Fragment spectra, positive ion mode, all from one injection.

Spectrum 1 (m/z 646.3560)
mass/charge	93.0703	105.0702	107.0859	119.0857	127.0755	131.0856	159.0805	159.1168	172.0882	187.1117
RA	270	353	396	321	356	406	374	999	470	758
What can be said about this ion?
By mass alone: 159.1168 C12H15+, 131.0856 C10H11+, 127.0755 C7H11O2+, 119.0857 C9H11+, 107.0859 C8H11+, 105.0702 C8H9+, 93.0703 C7H9+. Tentative formulas, best first: C28H57NO13P+ 0.38; C33H53NNaO10+ 0.09. Retention 10.7 min.

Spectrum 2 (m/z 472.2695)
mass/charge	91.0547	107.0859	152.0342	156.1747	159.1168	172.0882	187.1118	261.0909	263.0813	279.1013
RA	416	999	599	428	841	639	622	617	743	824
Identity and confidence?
Best ion formula, uncertain: C27H38NO6+. This spectrum alone may not be enough to confirm it. Retention 10.8 min.
Candidates, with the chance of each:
CC(=O)OC(C)C=CC(=O)NC1CC(C)C(CC=C(C)C=CC2OC(C)(O)CC3(CO3)C2O)OC1C as [M+H-2H2O]+ (5%)
C=C1CC2(CO2)C(O)C(C=CC(C)=CCC2OC(C)C(NC(=O)C=CC(C)OC(C)=O)CC2C)O1 as [M+H-H2O]+ (5%)
something else (90%)
Annotated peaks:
m/z 187.1118 C13H15O+
m/z 172.0882 C12H12O+•
m/z 159.1168 C12H15+
m/z 156.1747 C10H22N+
m/z 152.0342 C7H6NO3+
m/z 107.0859 C8H11+
m/z 91.0547 C7H7+

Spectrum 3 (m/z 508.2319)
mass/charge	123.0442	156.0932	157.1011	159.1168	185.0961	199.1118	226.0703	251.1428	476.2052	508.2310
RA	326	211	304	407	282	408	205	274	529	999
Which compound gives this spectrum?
By mass alone: 159.1168 C12H15+, 157.1011 C12H13+, 123.0442 C7H7O2+. Retention 10.8 min.

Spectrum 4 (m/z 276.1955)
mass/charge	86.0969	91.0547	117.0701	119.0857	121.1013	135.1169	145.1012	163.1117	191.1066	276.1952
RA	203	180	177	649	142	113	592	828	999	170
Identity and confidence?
Ion C17H26NO2+, likely [M+H]+ of C17H25NO2; structure open. Retention 10.7 min.
Annotated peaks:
m/z 276.1952 C17H26NO2+ (precursor)
m/z 191.1066 C12H15O2+ loss of C5H11N
m/z 163.1117 C11H15O+
m/z 145.1012 C11H13+
m/z 135.1169 C10H15+
m/z 121.1013 C9H13+
m/z 119.0857 C9H11+
m/z 117.0701 C9H9+
m/z 91.0547 C7H7+
m/z 86.0969 C5H12N+

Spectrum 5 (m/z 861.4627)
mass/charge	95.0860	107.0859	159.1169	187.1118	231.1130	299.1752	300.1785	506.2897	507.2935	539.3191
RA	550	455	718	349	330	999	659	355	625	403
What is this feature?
By mass alone: 159.1169 C12H15+, 107.0859 C8H11+, 95.0860 C7H11+. Retention 10.9 min.

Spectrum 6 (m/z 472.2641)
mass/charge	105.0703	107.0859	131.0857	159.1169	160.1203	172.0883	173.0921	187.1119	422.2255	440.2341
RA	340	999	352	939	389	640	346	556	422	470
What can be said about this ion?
By mass alone: 173.0921 C7H13N2O3+, 159.1169 C12H15+, 131.0857 C10H11+, 107.0859 C8H11+, 105.0703 C8H9+. Retention 11.3 min.

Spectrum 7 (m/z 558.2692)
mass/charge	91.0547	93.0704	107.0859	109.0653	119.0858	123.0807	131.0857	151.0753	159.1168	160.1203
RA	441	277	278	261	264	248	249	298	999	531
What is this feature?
By mass alone: 159.1168 C12H15+, 131.0857 C10H11+, 123.0807 C8H11O+, 119.0858 C9H11+, 109.0653 C7H9O+, 107.0859 C8H11+, 93.0704 C7H9+, 91.0547 C7H7+. Commonly read as 91.0547 (benzyl or tropylium), though other structures fit. Retention 10.8 min.

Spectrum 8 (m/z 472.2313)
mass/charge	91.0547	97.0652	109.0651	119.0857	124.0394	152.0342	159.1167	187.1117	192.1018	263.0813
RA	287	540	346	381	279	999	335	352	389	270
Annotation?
By mass alone: 159.1167 C12H15+, 152.0342 C7H6NO3+, 124.0394 C6H6NO2+, 119.0857 C9H11+, 109.0651 C7H9O+, 97.0652 C6H9O+, 91.0547 C7H7+. Commonly read as 91.0547 (benzyl or tropylium), though other structures fit. Tentative formulas, best first: C26H34NO7+ 0.10. Retention 10.8 min.

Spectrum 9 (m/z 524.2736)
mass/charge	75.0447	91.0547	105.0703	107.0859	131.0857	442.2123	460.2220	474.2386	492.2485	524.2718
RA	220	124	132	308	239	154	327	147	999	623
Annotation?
Precursor loses CH4O to 492.2485. By mass alone: 131.0857 C10H11+, 107.0859 C8H11+, 105.0703 C8H9+, 91.0547 C7H7+, 75.0447 C3H7O2+. Retention 11.2 min.

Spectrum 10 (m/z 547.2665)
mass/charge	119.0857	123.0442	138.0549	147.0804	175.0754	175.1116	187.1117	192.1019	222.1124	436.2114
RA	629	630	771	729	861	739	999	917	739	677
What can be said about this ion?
By mass alone: 147.0804 C10H11O+, 138.0549 C7H8NO2+, 123.0442 C7H7O2+, 119.0857 C9H11+. Retention 11.2 min.

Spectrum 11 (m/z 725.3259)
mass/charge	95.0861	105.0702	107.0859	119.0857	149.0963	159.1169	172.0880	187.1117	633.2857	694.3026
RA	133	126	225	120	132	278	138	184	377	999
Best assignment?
By mass alone: 159.1169 C12H15+, 149.0963 C10H13O+, 119.0857 C9H11+, 107.0859 C8H11+, 105.0702 C8H9+, 95.0861 C7H11+. Retention 10.8 min.

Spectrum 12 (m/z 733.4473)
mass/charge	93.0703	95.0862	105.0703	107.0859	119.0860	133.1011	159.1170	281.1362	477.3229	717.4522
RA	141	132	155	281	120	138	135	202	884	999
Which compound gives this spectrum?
Ion C39H66NaO11+, likely [M+Na]+ of C39H66O11; structure open. Retention 11.0 min.
Annotated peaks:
m/z 477.3229 C28H45O6+
m/z 281.1362 C13H22NaO5+
m/z 159.1170 C12H15+
m/z 133.1011 C10H13+
m/z 119.0860 C9H11+
m/z 107.0859 C8H11+
m/z 105.0703 C8H9+
m/z 95.0862 C7H11+
m/z 93.0703 C7H9+

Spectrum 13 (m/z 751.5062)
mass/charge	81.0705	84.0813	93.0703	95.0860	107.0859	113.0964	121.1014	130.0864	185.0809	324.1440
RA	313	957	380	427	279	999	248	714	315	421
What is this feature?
By mass alone: 130.0864 C6H12NO2+, 121.1014 C9H13+, 113.0964 C7H13O+, 107.0859 C8H11+, 95.0860 C7H11+, 93.0703 C7H9+, 84.0813 C5H10N+, 81.0705 C6H9+. Commonly read as 84.0813 (lysine or pipecolate immonium), though other structures fit. Retention 10.9 min.

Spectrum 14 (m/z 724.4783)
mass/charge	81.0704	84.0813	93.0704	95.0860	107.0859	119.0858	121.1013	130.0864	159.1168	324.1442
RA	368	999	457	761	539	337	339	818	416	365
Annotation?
Tentative formulas, best first: C43H66NO8+ 0.69. If right, neutral C43H65NO8, [M+H]+. If C43H66NO8+: main product ions: 324.1442 C16H22NO6+, 159.1168 C12H15+, 130.0864 C6H12NO2+, 121.1013 C9H13+, 119.0858 C9H11+, 107.0859 C8H11+, 95.0860 C7H11+, 93.0704 C7H9+, 84.0813 C5H10N+, 81.0704 C6H9+. Retention 11.0 min.

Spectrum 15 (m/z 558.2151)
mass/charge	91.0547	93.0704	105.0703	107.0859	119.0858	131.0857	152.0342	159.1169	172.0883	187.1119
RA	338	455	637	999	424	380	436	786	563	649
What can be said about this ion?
By mass alone: 159.1169 C12H15+, 131.0857 C10H11+, 119.0858 C9H11+, 107.0859 C8H11+, 105.0703 C8H9+, 93.0704 C7H9+, 91.0547 C7H7+. Commonly read as 91.0547 (benzyl or tropylium), though other structures fit. Tentative formulas, best first: C29H36NO8S+ 0.21. Retention 11.1 min.

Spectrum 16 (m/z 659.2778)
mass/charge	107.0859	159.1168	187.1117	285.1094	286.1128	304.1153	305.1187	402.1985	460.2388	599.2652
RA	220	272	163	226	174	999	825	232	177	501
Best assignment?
By mass alone: 159.1168 C12H15+, 107.0859 C8H11+. Retention 10.7 min.

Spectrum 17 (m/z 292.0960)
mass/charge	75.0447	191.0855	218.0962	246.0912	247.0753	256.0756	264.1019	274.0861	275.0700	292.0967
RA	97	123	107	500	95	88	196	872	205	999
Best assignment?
Ion C18H14NO3+, likely [M+H]+ of C18H13NO3; structure open. Retention 11.3 min.
Annotated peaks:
m/z 292.0967 C18H14NO3+ (precursor)
m/z 275.0700 C18H11O3+ loss of NH3
m/z 274.0861 C18H12NO2+ loss of H2O
m/z 264.1019 C17H14NO2+ loss of CO
m/z 256.0756 C18H10NO+ loss of 2 H2O
m/z 247.0753 C17H11O2+ loss of CH3NO
m/z 246.0912 C17H12NO+ loss of CH2O2
m/z 218.0962 C16H12N+ loss of C2H2O3
m/z 191.0855 C15H11+

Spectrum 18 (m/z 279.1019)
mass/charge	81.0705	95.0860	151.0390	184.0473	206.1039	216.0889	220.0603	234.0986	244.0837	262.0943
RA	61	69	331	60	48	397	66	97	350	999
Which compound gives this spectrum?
By mass alone: 95.0860 C7H11+, 81.0705 C6H9+. Retention 10.9 min.

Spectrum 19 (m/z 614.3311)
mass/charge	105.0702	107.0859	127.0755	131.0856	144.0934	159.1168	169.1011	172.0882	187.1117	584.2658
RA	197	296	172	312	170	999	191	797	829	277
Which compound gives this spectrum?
Best ion formula, uncertain: C34H48NO9+. Retention 10.7 min.
Annotated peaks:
m/z 187.1117 C13H15O+
m/z 172.0882 C12H12O+•
m/z 169.1011 C13H13+
m/z 159.1168 C12H15+
m/z 144.0934 C11H12+•
m/z 131.0856 C10H11+
m/z 127.0755 C7H11O2+
m/z 107.0859 C8H11+
m/z 105.0702 C8H9+

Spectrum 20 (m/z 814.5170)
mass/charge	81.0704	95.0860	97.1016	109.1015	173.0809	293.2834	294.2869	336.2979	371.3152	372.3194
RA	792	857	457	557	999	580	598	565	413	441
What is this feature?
By mass alone: 109.1015 C8H13+, 97.1016 C7H13+, 95.0860 C7H11+, 81.0704 C6H9+. Retention 11.1 min.

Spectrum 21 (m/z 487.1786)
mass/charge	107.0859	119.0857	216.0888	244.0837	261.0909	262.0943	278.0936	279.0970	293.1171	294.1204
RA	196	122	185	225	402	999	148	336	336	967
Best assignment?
By mass alone: 119.0857 C9H11+, 107.0859 C8H11+. Retention 11.0 min.

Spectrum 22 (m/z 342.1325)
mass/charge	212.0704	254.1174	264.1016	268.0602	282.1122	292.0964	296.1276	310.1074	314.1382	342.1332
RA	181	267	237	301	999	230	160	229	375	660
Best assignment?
Best ion formula, uncertain: C19H20NO5+. Retention 11.2 min.
Annotated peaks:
m/z 342.1332 C19H20NO5+ (precursor)
m/z 314.1382 C18H20NO4+ loss of CO
m/z 310.1074 C18H16NO4+ loss of CH4O
m/z 282.1122 C17H16NO3+ loss of C2H4O2
m/z 268.0602 C15H10NO4+ loss of C4H10O
m/z 264.1016 C17H14NO2+ loss of C2H6O3
m/z 254.1174 C16H16NO2+ loss of C3H4O3
m/z 212.0704 C13H10NO2+

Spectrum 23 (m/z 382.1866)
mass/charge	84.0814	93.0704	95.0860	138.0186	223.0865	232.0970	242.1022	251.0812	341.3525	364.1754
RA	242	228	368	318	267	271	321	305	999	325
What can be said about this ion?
Ion C19H28NO7+, likely [M+H]+ of C19H27NO7; structure open. A better scan would help confirm this. Retention 11.0 min.
Annotated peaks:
m/z 364.1754 C19H26NO6+ loss of H2O
m/z 242.1022 C11H16NO5+
m/z 232.0970 C13H14NO3+
m/z 138.0186 C6H4NO3+
m/z 95.0860 C7H11+
m/z 93.0704 C7H9+
m/z 84.0814 C5H10N+

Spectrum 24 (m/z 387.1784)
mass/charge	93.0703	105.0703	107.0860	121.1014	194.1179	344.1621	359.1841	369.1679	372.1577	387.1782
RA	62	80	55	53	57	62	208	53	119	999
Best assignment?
Precursor loses H2O to 369.1679, CO to 359.1841. By mass alone: 121.1014 C9H13+, 107.0860 C8H11+, 105.0703 C8H9+, 93.0703 C7H9+. Retention 11.2 min.

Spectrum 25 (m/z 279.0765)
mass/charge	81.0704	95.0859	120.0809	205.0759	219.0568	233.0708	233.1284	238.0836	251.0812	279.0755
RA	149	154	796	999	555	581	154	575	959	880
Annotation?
Ion C16H11N2O3+, likely [M+H]+ of C16H10N2O3; structure open. Retention 10.7 min.

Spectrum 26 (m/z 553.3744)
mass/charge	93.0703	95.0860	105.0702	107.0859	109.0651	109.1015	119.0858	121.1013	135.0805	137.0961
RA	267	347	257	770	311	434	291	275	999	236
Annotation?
Tentative formulas, best first: C31H53O8+ 0.52. If C31H53O8+: fragments: 137.0961 C9H13O+, 135.0805 C9H11O+, 121.1013 C9H13+, 119.0858 C9H11+, 109.1015 C8H13+, 109.0651 C7H9O+, 107.0859 C8H11+, 105.0702 C8H9+, 95.0860 C7H11+, 93.0703 C7H9+. Retention 11.1 min.

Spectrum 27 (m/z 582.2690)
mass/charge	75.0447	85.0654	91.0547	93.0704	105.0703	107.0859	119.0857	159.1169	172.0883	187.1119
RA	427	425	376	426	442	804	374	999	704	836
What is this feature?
By mass alone: 159.1169 C12H15+, 119.0857 C9H11+, 107.0859 C8H11+, 105.0703 C8H9+, 93.0704 C7H9+, 91.0547 C7H7+, 85.0654 C5H9O+, 75.0447 C3H7O2+. Commonly read as 91.0547 (benzyl or tropylium), though other structures fit. Tentative formulas, best first: C32H40NO9+ 0.49. Retention 10.8 min.

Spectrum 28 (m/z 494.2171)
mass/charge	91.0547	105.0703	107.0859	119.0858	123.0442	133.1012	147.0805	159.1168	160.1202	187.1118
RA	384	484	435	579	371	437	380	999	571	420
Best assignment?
By mass alone: 159.1168 C12H15+, 133.1012 C10H13+, 123.0442 C7H7O2+, 119.0858 C9H11+, 107.0859 C8H11+, 105.0703 C8H9+, 91.0547 C7H7+. Commonly read as 91.0547 (benzyl or tropylium), though other structures fit. Retention 10.8 min.

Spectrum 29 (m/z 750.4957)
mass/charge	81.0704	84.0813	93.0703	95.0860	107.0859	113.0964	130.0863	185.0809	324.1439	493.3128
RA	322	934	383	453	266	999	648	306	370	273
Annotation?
By mass alone: 130.0863 C6H12NO2+, 113.0964 C7H13O+, 107.0859 C8H11+, 95.0860 C7H11+, 93.0703 C7H9+, 84.0813 C5H10N+, 81.0704 C6H9+. Commonly read as 84.0813 (lysine or pipecolate immonium), though other structures fit. Tentative formulas, best first: C45H68NO8+ 0.08. Retention 11.0 min.

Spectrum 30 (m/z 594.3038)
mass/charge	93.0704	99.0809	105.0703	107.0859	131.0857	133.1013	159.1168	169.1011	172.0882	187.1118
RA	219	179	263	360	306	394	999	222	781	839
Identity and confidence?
Tentative formulas, best first: C27H49NO11P+ 0.58; C32H45NNaO8+ 0.30. If right, neutral C27H48NO11P, [M+H]+. If C27H49NO11P+: assigned ions: 187.1118 C13H15O+, 169.1011 C13H13+, 159.1168 C12H15+, 133.1013 C10H13+, 131.0857 C10H11+, 107.0859 C8H11+, 105.0703 C8H9+, 99.0809 C6H11O+, 93.0704 C7H9+. Retention 11.0 min.

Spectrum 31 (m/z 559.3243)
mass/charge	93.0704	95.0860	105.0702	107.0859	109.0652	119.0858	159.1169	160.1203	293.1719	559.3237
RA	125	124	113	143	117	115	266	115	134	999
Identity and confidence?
Ion C30H48NaO8+, likely [M+Na]+ of C30H48O8; structure open. Retention 10.8 min.
Annotated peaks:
m/z 559.3237 C30H48NaO8+ (precursor)
m/z 293.1719 C15H26NaO4+
m/z 159.1169 C12H15+
m/z 119.0858 C9H11+
m/z 109.0652 C7H9O+
m/z 107.0859 C8H11+
m/z 105.0702 C8H9+
m/z 95.0860 C7H11+
m/z 93.0704 C7H9+

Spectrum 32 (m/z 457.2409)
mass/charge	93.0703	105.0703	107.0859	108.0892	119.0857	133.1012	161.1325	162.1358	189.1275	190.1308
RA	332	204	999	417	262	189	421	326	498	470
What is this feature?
By mass alone: 161.1325 C12H17+, 133.1012 C10H13+, 119.0857 C9H11+, 107.0859 C8H11+, 105.0703 C8H9+, 93.0703 C7H9+. Retention 10.8 min.

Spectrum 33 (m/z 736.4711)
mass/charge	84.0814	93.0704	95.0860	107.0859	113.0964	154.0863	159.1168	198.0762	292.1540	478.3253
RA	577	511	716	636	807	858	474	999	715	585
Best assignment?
By mass alone: 159.1168 C12H15+, 154.0863 C8H12NO2+, 113.0964 C7H13O+, 107.0859 C8H11+, 95.0860 C7H11+, 93.0704 C7H9+, 84.0814 C5H10N+. Commonly read as 84.0814 (lysine or pipecolate immonium), though other structures fit. Retention 10.8 min.

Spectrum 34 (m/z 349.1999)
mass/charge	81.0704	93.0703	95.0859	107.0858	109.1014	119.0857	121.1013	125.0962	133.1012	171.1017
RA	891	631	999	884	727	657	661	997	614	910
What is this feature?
By mass alone: 171.1017 C9H15O3+, 133.1012 C10H13+, 125.0962 C8H13O+, 121.1013 C9H13+, 119.0857 C9H11+, 109.1014 C8H13+, 107.0858 C8H11+, 95.0859 C7H11+, 93.0703 C7H9+, 81.0704 C6H9+. Tentative formulas, best first: C20H29O5+ 0.49. Retention 10.7 min.

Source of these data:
Species: Streptomyces sp. 11-1-2
MS platform: Q Exactive
Run details: material: agar culture ethyl acetate extract; medium: modified maltose-yeast extract-malt extract agar; genotype: wild type; strain: 11-1-2; time: 14 days
Data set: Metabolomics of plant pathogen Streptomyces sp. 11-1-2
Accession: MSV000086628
